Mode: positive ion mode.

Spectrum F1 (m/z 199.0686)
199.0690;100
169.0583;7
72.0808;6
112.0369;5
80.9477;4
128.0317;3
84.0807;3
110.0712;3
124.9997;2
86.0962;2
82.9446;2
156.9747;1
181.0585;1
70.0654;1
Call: Best ion formula, uncertain: C6H12N2NaO4+. (p = 0.76). Elutes at 0.3 min.
Assigned peaks: 199.0690 precursor; 181.0585 C6H10N2NaO3+ loss of H2O; 169.0583 C5H10N2NaO3+ loss of CH2O; 128.0317 C3H7NNaO3+ loss of C3H5NO; 112.0369 C3H7NNaO2+ loss of C3H5NO2; 86.0962 C5H12N+ loss of CNNaO4; 84.0807 C5H10N+ loss of CH2NNaO4; 72.0808 C4H10N+ loss of C2H2NNaO4; 70.0654 C4H8N+ loss of C2H4NNaO4
Structure candidates for C6H12N2O4 [M+Na]+, most likely first: H-ser-ala-oh, CC(NC(=O)C(N)CO)C(=O)O: 0.12; none of these: 0.88

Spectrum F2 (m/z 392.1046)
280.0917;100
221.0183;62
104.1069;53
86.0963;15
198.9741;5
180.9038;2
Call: By mass alone: 104.1069 C5H14NO+, 86.0963 C5H12N+. Often a marker: 104.1069 (choline); isomers are possible. Tentative formulas, best first: C15H19N3NaO8+ (87% of fragment height). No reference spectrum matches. Elutes at 0.3 min.

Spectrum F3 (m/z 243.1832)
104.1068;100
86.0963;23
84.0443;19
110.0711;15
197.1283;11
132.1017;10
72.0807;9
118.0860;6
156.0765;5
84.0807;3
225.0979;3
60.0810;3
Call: By mass alone: 132.1017 C6H14NO2+, 118.0860 C5H12NO2+, 110.0711 C5H8N3+, 104.1068 C5H14NO+, 86.0963 C5H12N+, 84.0443 C4H6NO+, 72.0807 C4H10N+. Often a marker: 104.1068 (choline), 86.0963 (leucine or isoleucine immonium), 84.0443 (glutamate or glutamine fragment); isomers are possible. No confident formula. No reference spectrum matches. Elutes at 0.4 min.

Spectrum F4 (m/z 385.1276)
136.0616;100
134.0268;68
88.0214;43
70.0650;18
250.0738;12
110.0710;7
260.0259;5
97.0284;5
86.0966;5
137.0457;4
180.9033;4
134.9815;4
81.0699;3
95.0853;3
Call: Likely S-adenosylhomocysteine, Nc1ncnc2c1ncn2C1OC(CSCCC(N)C(=O)O)C(O)C1O (C14H20N6O5S, [M+H]+). Class: 5'-deoxyribonucleosides. (p = 0.88). Elutes at 0.5 min.
Assigned peaks: 250.0738 C9H16NO5S+ (*C1OC(CSCCC(N)C(=O)O)C(O)C1O); 136.0616 C5H6N5+ protonated adenine; 134.0268 C4H8NO2S+ (*SCCC(N)C(=O)O); 110.0710 C5H8N3+; 97.0284 C5H5O2+; 88.0214 C3H6NS+; 86.0966 C5H12N+; 70.0650 C4H8N+
Structure candidates for C14H20N6O5S [M+H]+, most likely first: S-adenosylhomocysteine, Nc1ncnc2c1ncn2C1OC(CSCCC(N)C(=O)O)C(O)C1O: 0.88; none of these: 0.12

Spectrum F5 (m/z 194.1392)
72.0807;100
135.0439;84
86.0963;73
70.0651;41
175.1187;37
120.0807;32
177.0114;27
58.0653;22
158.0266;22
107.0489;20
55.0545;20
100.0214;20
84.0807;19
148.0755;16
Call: By mass alone: 86.0963 C5H12N+, 72.0807 C4H10N+, 58.0653 C3H8N+. Often a marker: 86.0963 (leucine or isoleucine immonium); isomers are possible. No confident formula. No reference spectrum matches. Elutes at 0.5 min.

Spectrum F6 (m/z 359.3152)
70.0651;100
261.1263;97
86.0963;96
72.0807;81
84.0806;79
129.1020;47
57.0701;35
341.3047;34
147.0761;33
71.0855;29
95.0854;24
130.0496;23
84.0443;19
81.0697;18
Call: Mass differences fit H2O to 341.3047. By mass alone: 147.0761 C5H11N2O3+, 130.0496 C5H8NO3+, 129.1020 C6H13N2O+, 95.0854 C7H11+, 86.0963 C5H12N+, 84.0806 C5H10N+, 84.0443 C4H6NO+, 81.0697 C6H9+, 72.0807 C4H10N+, 71.0855 C5H11+, 70.0651 C4H8N+, 57.0701 C4H9+. Often a marker: 86.0963 (leucine or isoleucine immonium), 84.0806 (lysine or pipecolate immonium), 84.0443 (glutamate or glutamine fragment); isomers are possible. No confident formula. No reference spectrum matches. Elutes at 0.7 min.

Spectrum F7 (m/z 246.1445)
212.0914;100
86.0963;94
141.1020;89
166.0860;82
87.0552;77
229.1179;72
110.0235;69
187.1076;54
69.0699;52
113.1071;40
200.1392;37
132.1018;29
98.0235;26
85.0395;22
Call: C10H20N3O4+; most likely C10H19N3O4 as [M+H]+. No structure assigned. Class: Carboxylic acids and derivatives. (p = 0.99). Elutes at 0.7 min.
Assigned peaks: 229.1179 C10H17N2O4+ loss of NH3; 200.1392 C9H18N3O2+ loss of CH2O2; 187.1076 C8H15N2O3+ loss of C2H5NO; 166.0860 C9H12NO2+ loss of CH8N2O2; 141.1020 C7H13N2O+ loss of C3H7NO3; 132.1018 C6H14NO2+ loss of C4H6N2O2; 113.1071 C6H13N2+ loss of C4H7NO4; 110.0235 C5H4NO2+ loss of C5H16N2O2; 98.0235 C4H4NO2+ loss of C6H16N2O2; 87.0552 C3H7N2O+ loss of C7H13NO3; 86.0963 C5H12N+ loss of C5H8N2O4; 85.0395 C3H5N2O+ loss of C7H15NO3; 69.0699 C5H9+ loss of C5H11N3O4
Structure candidates for C10H19N3O4 [M+H]+, most likely first: Asparaginyl-Isoleucine, CCC(C)C(NC(=O)C(N)CC(N)=O)C(=O)O: 0.18; Asn-Leu, CC(C)CC(NC(=O)C(N)CC(N)=O)C(=O)O: 0.04; none of these: 0.78

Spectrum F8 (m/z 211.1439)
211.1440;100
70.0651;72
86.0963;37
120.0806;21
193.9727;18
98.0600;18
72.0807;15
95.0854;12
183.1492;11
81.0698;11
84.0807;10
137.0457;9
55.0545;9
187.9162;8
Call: Likely Cyclo(proline-leucine), CC(C)CC1NC(=O)C2CCCN2C1=O or a close isomer (C11H18N2O2, [M+H]+). Class: Carboxylic acids and derivatives. (p = 0.86). Elutes at 0.7 min.
Assigned peaks: 211.1440 precursor; 183.1492 C10H19N2O+ loss of CO; 120.0806 C8H10N+ loss of C3H9NO2; 98.0600 C5H8NO+ loss of C6H11NO; 95.0854 C7H11+ loss of C4H8N2O2; 86.0963 C5H12N+ loss of C6H7NO2; 84.0807 C5H10N+ loss of C6H9NO2; 81.0698 C6H9+ loss of C5H10N2O2; 72.0807 C4H10N+ loss of C7H9NO2; 70.0651 C4H8N+ loss of C7H11NO2; 55.0545 C4H7+ loss of C7H12N2O2
Structure candidates for C11H18N2O2 [M+H]+, most likely first: Cyclo(proline-leucine), CC(C)CC1NC(=O)C2CCCN2C1=O: 0.35; none of these: 0.65

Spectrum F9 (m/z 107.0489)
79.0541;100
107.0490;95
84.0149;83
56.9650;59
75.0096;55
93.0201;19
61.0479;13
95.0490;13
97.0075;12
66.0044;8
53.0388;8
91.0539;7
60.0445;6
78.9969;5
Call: The ion is C7H7O+. Some main peaks are unassigned, so the spectrum may be mixed. Elutes at 0.8 min.

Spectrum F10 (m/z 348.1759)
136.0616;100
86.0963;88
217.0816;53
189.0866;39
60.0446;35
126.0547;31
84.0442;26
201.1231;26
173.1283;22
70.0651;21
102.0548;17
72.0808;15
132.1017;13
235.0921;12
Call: The ion is C14H26N3O7+. A better scan would help confirm this. (p = 0.90). Elutes at 0.8 min.
Assigned peaks: 235.0921 C8H15N2O6+ loss of C6H11NO; 217.0816 C8H13N2O5+ loss of C6H13NO2; 201.1231 C9H17N2O3+ loss of C5H9NO4; 189.0866 C7H13N2O4+ loss of C7H13NO3; 173.1283 C8H17N2O2+ loss of C6H9NO5; 132.1017 C6H14NO2+; 126.0547 C6H8NO2+; 102.0548 C4H8NO2+; 86.0963 C5H12N+; 84.0442 C4H6NO+; 72.0808 C4H10N+; 70.0651 C4H8N+; 60.0446 C2H6NO+

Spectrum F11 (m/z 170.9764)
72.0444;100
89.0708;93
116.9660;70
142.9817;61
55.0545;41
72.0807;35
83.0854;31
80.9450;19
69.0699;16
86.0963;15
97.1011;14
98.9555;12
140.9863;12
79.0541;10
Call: Mass differences fit CO to 142.9817. No confident formula. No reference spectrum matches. Elutes at 1.5 min.

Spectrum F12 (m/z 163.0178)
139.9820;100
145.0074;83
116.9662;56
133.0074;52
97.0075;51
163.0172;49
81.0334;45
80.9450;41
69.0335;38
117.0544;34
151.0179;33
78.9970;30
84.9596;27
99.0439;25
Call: Mass differences fit H2O to 145.0074, CH2O to 133.0074. By mass alone: 69.0335 C4H5O+. No confident formula. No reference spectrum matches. Elutes at 1.5 min.

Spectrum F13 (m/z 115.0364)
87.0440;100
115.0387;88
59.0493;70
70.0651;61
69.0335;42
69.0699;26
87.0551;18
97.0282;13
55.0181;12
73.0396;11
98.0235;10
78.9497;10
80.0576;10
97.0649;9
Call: By mass alone: 73.0396 C2H5N2O+, 59.0493 C3H7O+. No confident formula. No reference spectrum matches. Elutes at 1.7 min.

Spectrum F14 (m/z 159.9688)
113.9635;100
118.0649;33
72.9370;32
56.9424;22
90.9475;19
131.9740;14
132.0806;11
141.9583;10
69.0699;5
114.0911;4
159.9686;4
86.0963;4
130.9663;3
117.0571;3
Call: Reads as iron adduct ion (FeC3H6NO3+). (p = 0.97). Elutes at 1.9 min.

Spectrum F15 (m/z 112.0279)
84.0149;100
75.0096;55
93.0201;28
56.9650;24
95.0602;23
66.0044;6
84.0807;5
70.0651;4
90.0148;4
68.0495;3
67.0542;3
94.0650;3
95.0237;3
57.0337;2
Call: No confident formula. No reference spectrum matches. Elutes at 1.9 min.

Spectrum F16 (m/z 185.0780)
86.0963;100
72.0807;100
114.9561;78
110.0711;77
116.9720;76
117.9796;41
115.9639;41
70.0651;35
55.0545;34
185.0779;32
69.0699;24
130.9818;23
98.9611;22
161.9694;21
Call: Best ion formula, uncertain: C5H9N6O2+. May be an in-source fragment. Some main peaks are unassigned, so the spectrum may be mixed. Elutes at 2.0 min.

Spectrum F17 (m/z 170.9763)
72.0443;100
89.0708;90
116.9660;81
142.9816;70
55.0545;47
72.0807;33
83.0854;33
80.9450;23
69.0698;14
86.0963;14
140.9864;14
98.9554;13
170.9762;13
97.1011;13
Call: Mass differences fit CO to 142.9816. No confident formula. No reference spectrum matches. Elutes at 2.1 min.

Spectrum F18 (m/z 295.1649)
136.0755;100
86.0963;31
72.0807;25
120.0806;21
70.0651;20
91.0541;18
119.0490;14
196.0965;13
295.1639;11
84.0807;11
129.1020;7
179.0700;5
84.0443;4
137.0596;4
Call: [M+H]+ of C15H22N2O4; a weak lead is COC(=O)C(Cc1ccc(O)cc1)NC(=O)C(N)C(C)C or something close to it. Class: Carboxylic acids and derivatives. (p = 0.51). Elutes at 2.3 min.
Assigned peaks: 295.1639 precursor; 196.0965 C10H14NO3+ loss of C5H9NO; 179.0700 C10H11O3+ loss of C5H12N2O; 137.0596 C8H9O2+ loss of C7H14N2O2; 136.0755 C8H10NO+ loss of C7H13NO3; 129.1020 C6H13N2O+ loss of C9H10O3; 120.0806 C8H10N+ loss of C7H13NO4; 119.0490 C8H7O+ loss of C7H16N2O3; 91.0541 C7H7+; 86.0963 C5H12N+; 84.0807 C5H10N+; 84.0443 C4H6NO+; 72.0807 C4H10N+; 70.0651 C4H8N+
Structure candidates for C15H22N2O4 [M+H]+, most likely first: COC(=O)C(Cc1ccc(O)cc1)NC(=O)C(N)C(C)C: 0.51; none of these: 0.49

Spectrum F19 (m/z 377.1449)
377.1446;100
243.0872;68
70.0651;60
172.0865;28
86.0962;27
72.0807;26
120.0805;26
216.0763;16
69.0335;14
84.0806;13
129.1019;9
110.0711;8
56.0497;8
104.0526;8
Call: Likely Riboflavin, Cc1cc2nc3c(=O)[nH]c(=O)nc-3n(CC(O)C(O)C(O)CO)c2cc1C (C17H20N4O6, [M+H]+). Class: Pteridines and derivatives. (p = 0.88). Elutes at 2.3 min.
Assigned peaks: 377.1446 precursor; 243.0872 C12H11N4O2+ (*n1c2nc(=O)[nH]c(=O)c-2nc2cc(C)c(C)cc21); 216.0763 C11H10N3O2+ loss of C6H11NO4; 172.0865 C10H10N3+; 129.1019 C6H13N2O+; 120.0805 C8H10N+; 110.0711 C5H8N3+; 86.0962 C5H12N+; 84.0806 C5H10N+; 72.0807 C4H10N+; 70.0651 C4H8N+; 69.0335 C4H5O+; 56.0497 C3H6N+
Structure candidates for C17H20N4O6 [M+H]+, most likely first: Riboflavin, Cc1cc2nc3c(=O)[nH]c(=O)nc-3n(CC(O)C(O)C(O)CO)c2cc1C: 0.88; none of these: 0.12

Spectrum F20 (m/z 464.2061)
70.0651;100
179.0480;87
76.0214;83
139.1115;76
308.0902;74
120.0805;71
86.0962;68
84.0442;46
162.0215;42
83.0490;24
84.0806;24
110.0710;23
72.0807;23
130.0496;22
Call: Likely 4-hydroxynonenal glutathione, CCCCCC(O)C(CC=O)SCC(NC(=O)CCC(N)C(=O)O)C(=O)NCC(=O)O or a close isomer (C19H33N3O8S, [M+H]+). Class: Carboxylic acids and derivatives. (p = 0.84). Elutes at 2.4 min.
Assigned peaks: 308.0902 C10H18N3O6S+ loss of C9H16O2; 162.0215 C5H8NO3S+; 139.1115 C9H15O+; 130.0496 C5H8NO3+; 120.0805 C8H10N+; 110.0710 C5H8N3+; 86.0962 C5H12N+; 84.0806 C5H10N+; 84.0442 C4H6NO+; 83.0490 C5H7O+; 76.0214 C2H6NS+; 72.0807 C4H10N+; 70.0651 C4H8N+
Structure candidates for C19H33N3O8S [M+H]+, most likely first: GSHNA, CCCCCC1OC(O)CC1SCC(NC(=O)CCC(N)C(=O)O)C(=O)NCC(=O)O: 0.30; 4-hydroxynonenal glutathione, CCCCCC(O)C(CC=O)SCC(NC(=O)CCC(N)C(=O)O)C(=O)NCC(=O)O: 0.29; none of these: 0.41

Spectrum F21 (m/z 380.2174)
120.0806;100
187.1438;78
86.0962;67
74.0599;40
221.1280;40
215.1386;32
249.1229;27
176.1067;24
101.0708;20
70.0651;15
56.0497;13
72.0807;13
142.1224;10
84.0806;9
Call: C19H30N3O5+; most likely C19H29N3O5 as [M+H]+. No structure assigned. Class: Polypeptides. (p = 0.98). Elutes at 2.4 min.
Assigned peaks: 249.1229 C13H17N2O3+ loss of C6H13NO2; 221.1280 C12H17N2O2+ loss of C7H13NO3; 215.1386 C10H19N2O3+ loss of C9H11NO2; 187.1438 C9H19N2O2+ loss of C10H11NO3; 176.1067 C11H14NO+; 142.1224 C8H16NO+; 120.0806 C8H10N+; 101.0708 C4H9N2O+; 86.0962 C5H12N+; 84.0806 C5H10N+; 74.0599 C3H8NO+; 72.0807 C4H10N+; 70.0651 C4H8N+; 56.0497 C3H6N+
Structure candidates for C19H29N3O5 [M+H]+, most likely first: Thr-Phe-Ile, CCC(C)C(NC(=O)C(Cc1ccccc1)NC(=O)C(N)C(C)O)C(=O)O: 0.16; Thr-Phe-Leu, CC(C)CC(NC(=O)C(Cc1ccccc1)NC(=O)C(N)C(C)O)C(=O)O: 0.05; none of these: 0.79

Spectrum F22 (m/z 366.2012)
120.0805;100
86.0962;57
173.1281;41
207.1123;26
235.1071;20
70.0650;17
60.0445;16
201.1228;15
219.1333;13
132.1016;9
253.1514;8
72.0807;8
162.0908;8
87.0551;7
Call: [M+H]+ of C18H27N3O5; a weak lead is Leu-Ser-Phe, CC(C)CC(N)C(=O)NC(CO)C(=O)NC(Cc1ccccc1)C(=O)O or something close to it. Class: Polypeptides. (p = 0.52). Elutes at 2.4 min.
Assigned peaks: 235.1071 C12H15N2O3+ loss of C6H13NO2; 219.1333 C9H19N2O4+ loss of C9H9NO; 207.1123 C11H15N2O2+ loss of C7H13NO3; 201.1228 C9H17N2O3+ loss of C9H11NO2; 173.1281 C8H17N2O2+ loss of C10H11NO3; 162.0908 C10H12NO+; 132.1016 C6H14NO2+; 120.0805 C8H10N+; 87.0551 C3H7N2O+; 86.0962 C5H12N+; 72.0807 C4H10N+; 70.0650 C4H8N+; 60.0445 C2H6NO+

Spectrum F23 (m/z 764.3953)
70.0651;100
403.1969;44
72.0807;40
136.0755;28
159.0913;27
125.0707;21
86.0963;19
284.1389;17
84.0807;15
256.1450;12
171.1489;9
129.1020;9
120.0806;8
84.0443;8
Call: Likely CC(C)C(N)C(=O)NC(C(=O)NC(Cc1ccc(O)cc1)C(=O)N1CCCC1C(=O)NC(Cc1c[nH]c2ccccc12)C(=O)NC(C(=O)O)C(C)O)C(C)C or a close isomer (C39H53N7O9, [M+H]+). (p = 0.76). Elutes at 2.4 min.
Assigned peaks: 284.1389 C16H18N3O2+; 171.1489 C9H19N2O+; 159.0913 C10H11N2+; 136.0755 C8H10NO+; 129.1020 C6H13N2O+; 125.0707 C6H9N2O+; 120.0806 C8H10N+; 86.0963 C5H12N+; 84.0807 C5H10N+; 84.0443 C4H6NO+; 72.0807 C4H10N+; 70.0651 C4H8N+
Structure candidates for C39H53N7O9 [M+H]+, most likely first: CC(C)C(N)C(=O)NC(C(=O)NC(Cc1ccc(O)cc1)C(=O)N1CCCC1C(=O)NC(Cc1c[nH]c2ccccc12)C(=O)NC(C(=O)O)C(C)O)C(C)C: 0.76; none of these: 0.24

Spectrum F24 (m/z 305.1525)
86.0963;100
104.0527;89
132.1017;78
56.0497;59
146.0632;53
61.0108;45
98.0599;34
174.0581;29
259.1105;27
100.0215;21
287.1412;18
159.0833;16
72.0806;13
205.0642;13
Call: [M+H]+ of C13H24N2O4S; a weak lead is N-acetyl-methionyl-leucine, CSCCC(NC(C)=O)C(=O)NC(CC(C)C)C(=O)O or something close to it. Class: Carboxylic acids and derivatives. (p = 0.50). Elutes at 2.5 min.
Assigned peaks: 287.1412 C13H23N2O3S+ loss of H2O; 259.1105 C11H19N2O3S+ loss of C2H6O; 205.0642 C7H13N2O3S+ loss of C6H12O; 174.0581 C7H12NO2S+ loss of C6H13NO2; 159.0833 C8H15OS+ loss of C5H10N2O3; 146.0632 C6H12NOS+ loss of C7H13NO3; 132.1017 C6H14NO2+ loss of C7H11NO2S; 104.0527 C4H10NS+; 100.0215 C4H6NS+; 98.0599 C5H8NO+; 86.0963 C5H12N+; 72.0806 C4H10N+; 61.0108 C2H5S+; 56.0497 C3H6N+
Structure candidates for C13H24N2O4S [M+H]+, most likely first: N-acetyl-methionyl-leucine, CSCCC(NC(C)=O)C(=O)NC(CC(C)C)C(=O)O: 0.42; N-acetyl-methionyl-isoleucine, CCC(C)C(NC(=O)C(CCSC)NC(C)=O)C(=O)O: 0.10; none of these: 0.48

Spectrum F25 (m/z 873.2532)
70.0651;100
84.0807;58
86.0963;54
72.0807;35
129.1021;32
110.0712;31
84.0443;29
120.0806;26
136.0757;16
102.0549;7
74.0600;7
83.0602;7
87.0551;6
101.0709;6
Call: By mass alone: 136.0757 C8H10NO+, 129.1021 C6H13N2O+, 120.0806 C8H10N+, 110.0712 C5H8N3+, 102.0549 C4H8NO2+, 101.0709 C4H9N2O+, 87.0551 C3H7N2O+, 86.0963 C5H12N+, 84.0807 C5H10N+, 84.0443 C4H6NO+, 83.0602 C4H7N2+, 74.0600 C3H8NO+, 72.0807 C4H10N+, 70.0651 C4H8N+. Often a marker: 136.0757 (tyrosine immonium), 120.0806 (phenylalanine immonium), 110.0712 (histidine immonium); isomers are possible. No confident formula. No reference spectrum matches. Elutes at 2.5 min.

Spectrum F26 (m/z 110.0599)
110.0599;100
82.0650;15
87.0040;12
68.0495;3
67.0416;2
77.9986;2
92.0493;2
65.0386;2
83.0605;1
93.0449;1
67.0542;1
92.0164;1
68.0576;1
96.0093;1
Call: Best ion formula, uncertain: C6H8NO+. (p = 0.89). Elutes at 2.5 min.
Assigned peaks: 110.0599 precursor; 92.0493 C6H6N+ loss of H2O; 82.0650 C5H8N+ loss of CO; 68.0495 C4H6N+ loss of C2H2O; 67.0542 C5H7+ loss of HNCO; 65.0386 C5H5+ loss of CH3NO

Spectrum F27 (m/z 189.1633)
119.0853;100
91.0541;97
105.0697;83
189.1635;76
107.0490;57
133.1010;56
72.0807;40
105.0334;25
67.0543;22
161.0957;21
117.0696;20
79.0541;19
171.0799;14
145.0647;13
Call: Mass differences fit C4H8 to 133.1010. By mass alone: 133.1010 C10H13+, 119.0853 C9H11+, 117.0696 C9H9+, 105.0697 C8H9+, 91.0541 C7H7+, 79.0541 C6H7+, 67.0543 C5H7+. Often a marker: 91.0541 (benzyl or tropylium); isomers are possible. No confident formula. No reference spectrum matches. Elutes at 2.6 min.

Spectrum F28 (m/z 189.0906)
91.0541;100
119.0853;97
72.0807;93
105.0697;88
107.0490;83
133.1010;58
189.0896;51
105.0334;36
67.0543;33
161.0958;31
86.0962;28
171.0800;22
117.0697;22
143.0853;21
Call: Mass differences fit H2O to 171.0800, CO to 161.0958, CH2O2 to 143.0853. By mass alone: 143.0853 C11H11+, 133.1010 C10H13+, 119.0853 C9H11+, 117.0697 C9H9+, 107.0490 C7H7O+, 105.0697 C8H9+, 91.0541 C7H7+, 86.0962 C5H12N+, 72.0807 C4H10N+, 67.0543 C5H7+. Often a marker: 91.0541 (benzyl or tropylium), 86.0962 (leucine or isoleucine immonium); isomers are possible. No confident formula. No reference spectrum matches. Elutes at 2.6 min.

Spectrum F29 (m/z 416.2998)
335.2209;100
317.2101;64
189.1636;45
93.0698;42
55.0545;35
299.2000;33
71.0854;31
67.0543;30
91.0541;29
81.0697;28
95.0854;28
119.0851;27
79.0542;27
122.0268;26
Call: A weak lead: CAR 15:1;O2, C22H41NO6, [M+H]+. A better scan would help confirm this. (p = 0.55). Elutes at 2.6 min.
Assigned peaks: 335.2209 C20H31O4+ loss of C2H11NO2; 317.2101 C20H29O3+ loss of C2H13NO3; 299.2000 C20H27O2+ loss of C2H15NO4; 189.1636 C14H21+; 119.0851 C9H11+; 95.0854 C7H11+; 93.0698 C7H9+; 91.0541 C7H7+; 81.0697 C6H9+; 79.0542 C6H7+; 71.0854 C5H11+; 67.0543 C5H7+; 55.0545 C4H7+

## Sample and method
Organism: Mus musculus
Mass spectrometer: Q Exactive
Study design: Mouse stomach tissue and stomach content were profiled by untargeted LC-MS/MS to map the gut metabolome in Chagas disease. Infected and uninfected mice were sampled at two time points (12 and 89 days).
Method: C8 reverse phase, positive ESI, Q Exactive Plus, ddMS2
Time: 89 days
Health: uninfected
Stomach position: left
Material: stomach tissue
Study: Mice GIMap Stomach Positive
MassIVE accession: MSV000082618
